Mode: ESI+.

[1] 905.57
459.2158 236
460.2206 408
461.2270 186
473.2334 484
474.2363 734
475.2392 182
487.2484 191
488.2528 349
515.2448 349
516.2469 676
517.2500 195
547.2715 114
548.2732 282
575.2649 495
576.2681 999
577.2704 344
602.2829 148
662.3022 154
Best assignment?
Likely formula C55H74N4O7 ([M+H]+, ion C55H75N4O7+). Likely class: Tetrapyrroles and derivatives. The selected precursor is its M+2 isotope peak. Estimated probability 0.84. RT = 10.9 min

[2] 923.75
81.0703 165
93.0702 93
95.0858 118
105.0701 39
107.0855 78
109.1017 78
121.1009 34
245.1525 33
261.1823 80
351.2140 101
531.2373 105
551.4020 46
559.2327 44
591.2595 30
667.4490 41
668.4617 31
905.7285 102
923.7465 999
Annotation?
Small ions: 109.1017 C8H13+, 107.0855 C8H11+, 105.0701 C8H9+, 95.0858 C7H11+, 93.0702 C7H9+, 81.0703 C6H9+. Formula: undetermined. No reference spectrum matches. RT = 10.9 min

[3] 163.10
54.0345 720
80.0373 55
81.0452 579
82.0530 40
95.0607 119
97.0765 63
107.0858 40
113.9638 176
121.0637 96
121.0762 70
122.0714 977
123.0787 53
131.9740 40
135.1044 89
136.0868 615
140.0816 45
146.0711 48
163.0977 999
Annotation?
Small ions: 95.0607 C5H7N2+, 81.0452 C4H5N2+, 54.0345 C3H4N+. Formula: undetermined. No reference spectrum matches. RT = 10.9 min

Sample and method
Species: Euphorbiaceae
Mass spectrometer: Q-Exactive Plus
Preparation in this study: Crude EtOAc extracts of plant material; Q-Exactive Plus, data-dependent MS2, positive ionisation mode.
Extract: ethyl acetate
Material: plant crude extract
Setting: New Caledonia
Method: Q-Exactive Plus, ddMS2, positive mode
Project: New Caledonian Euphorbiaceae part1
